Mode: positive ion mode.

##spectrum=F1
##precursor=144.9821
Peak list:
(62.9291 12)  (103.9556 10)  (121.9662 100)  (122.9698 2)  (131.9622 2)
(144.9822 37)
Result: Reads as inorganic or metal-containing ion. tR 6.8 min. CE 30.

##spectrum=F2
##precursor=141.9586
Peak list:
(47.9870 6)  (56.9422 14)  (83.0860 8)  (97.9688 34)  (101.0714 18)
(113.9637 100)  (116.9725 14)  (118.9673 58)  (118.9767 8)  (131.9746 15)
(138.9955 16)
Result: Reads as inorganic or metal-containing ion. tR 6.8 min. CE 30.

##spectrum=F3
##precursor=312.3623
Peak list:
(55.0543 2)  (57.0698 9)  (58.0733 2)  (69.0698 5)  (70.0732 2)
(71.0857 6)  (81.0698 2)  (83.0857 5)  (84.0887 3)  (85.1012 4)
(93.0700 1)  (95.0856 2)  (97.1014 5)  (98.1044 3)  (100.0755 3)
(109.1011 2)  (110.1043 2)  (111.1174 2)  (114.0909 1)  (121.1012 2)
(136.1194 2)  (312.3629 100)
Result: Tentative composition C21H46N+. A better scan would help confirm this. tR 6.8 min. CE 30.

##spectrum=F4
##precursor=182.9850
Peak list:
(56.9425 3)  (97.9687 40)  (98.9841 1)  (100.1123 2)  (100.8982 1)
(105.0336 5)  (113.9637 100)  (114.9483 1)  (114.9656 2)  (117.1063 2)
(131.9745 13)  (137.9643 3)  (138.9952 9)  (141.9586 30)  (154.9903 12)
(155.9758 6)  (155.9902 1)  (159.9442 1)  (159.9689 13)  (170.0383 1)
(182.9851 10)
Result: Reads as inorganic or metal-containing ion. tR 6.8 min. CE 30.

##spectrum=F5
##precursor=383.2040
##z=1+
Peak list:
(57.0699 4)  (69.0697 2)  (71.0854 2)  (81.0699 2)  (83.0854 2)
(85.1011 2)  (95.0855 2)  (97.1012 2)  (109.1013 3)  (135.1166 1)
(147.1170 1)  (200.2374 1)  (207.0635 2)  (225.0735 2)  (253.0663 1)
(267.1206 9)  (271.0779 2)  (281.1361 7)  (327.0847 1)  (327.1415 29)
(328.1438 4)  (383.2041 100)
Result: Neutral losses: C4H8 to 327.1415. Likely Tributyl citrate, CCCCOC(=O)CC(O)(CC(=O)OCCCC)C(=O)OCCCC (C18H32O7, [M+Na]+). Class: Carboxylic acids and derivatives. tR 6.8 min. CE 30.
Candidates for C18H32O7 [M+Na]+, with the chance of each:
0.85 Tributyl citrate, CCCCOC(=O)CC(O)(CC(=O)OCCCC)C(=O)OCCCC
0.06 tris(2-methylpropyl) 2-hydroxypropane-1,2,3-tricarboxylate, CC(C)COC(=O)CC(O)(CC(=O)OCC(C)C)C(=O)OCC(C)C
0.09 none of these

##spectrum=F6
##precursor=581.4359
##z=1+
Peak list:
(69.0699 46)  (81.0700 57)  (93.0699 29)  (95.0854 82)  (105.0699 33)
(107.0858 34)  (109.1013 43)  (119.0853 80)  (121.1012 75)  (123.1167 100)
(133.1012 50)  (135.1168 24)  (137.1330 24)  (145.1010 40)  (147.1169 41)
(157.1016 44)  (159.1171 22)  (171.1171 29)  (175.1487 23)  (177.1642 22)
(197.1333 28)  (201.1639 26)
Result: Assigned ions: 123.1167 C9H15+, 121.1012 C9H13+, 119.0853 C9H11+, 95.0854 C7H11+. C41H57O2+; most likely C41H56O2 as [M+H]+. No structure assigned. tR 6.8 min. CE 30.

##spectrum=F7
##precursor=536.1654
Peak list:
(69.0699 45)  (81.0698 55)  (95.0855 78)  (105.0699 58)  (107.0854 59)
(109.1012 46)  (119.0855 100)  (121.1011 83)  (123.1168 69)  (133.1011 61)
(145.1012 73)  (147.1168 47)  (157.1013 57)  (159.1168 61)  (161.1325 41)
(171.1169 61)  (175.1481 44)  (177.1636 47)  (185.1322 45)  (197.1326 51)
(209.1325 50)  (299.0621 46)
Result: Reads as siloxane background ion. A better scan would help confirm this. The spectrum may be mixed. tR 6.8 min. CE 30.

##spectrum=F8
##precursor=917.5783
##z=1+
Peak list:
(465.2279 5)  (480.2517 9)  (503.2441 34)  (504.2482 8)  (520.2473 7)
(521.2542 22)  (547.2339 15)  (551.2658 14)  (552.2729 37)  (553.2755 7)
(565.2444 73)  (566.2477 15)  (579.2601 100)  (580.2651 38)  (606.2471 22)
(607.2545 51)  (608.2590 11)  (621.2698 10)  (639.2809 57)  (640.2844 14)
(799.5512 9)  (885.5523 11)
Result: Neutral losses: CH4O to 885.5523. Fragments: 639.2809 C36H39N4O7+, 579.2601 C34H35N4O5+, 565.2444 C33H33N4O5+. Tentative composition C56H77N4O7+. tR 6.8 min. CE 30.
Candidates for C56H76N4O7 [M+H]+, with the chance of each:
0.27 C=Cc1c(C)c2cc3nc(c4c5nc(cc6[nH]c(cc1[nH]2)c(C)c6CC)C(C)=C5C(=O)OC4(OC)C(=O)OC)C(CCC(=O)OCC=C(C)CCCC(C)CCCC(C)CCCC(C)C)C3C
0.04 C=Cc1c2[nH]c(c1C)C=C1N=C(C(=C(O)C(=O)OC)C3=NC(=CC4=NC(=C2)C(C)=C4CC)C(C)=C3C(=O)OC)C(CCC(=O)OCC=C(C)CCCC(C)CCCC(C)CCCC(C)C)C1C
0.69 none of these

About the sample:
Acquired on: Thermo Orbitrap Exploris 120
Sample metadata: material: sterilized milk culture; group: thermophile; strain: isolate ER1; treatment: thermophilic isolate inoculated, 55 C for 48 hours; method: positive ion mode; chromatography: Reversed phase; ACQUITY UPLC HSS T3 (150 x 2.1mm,1.8um)
Dataset: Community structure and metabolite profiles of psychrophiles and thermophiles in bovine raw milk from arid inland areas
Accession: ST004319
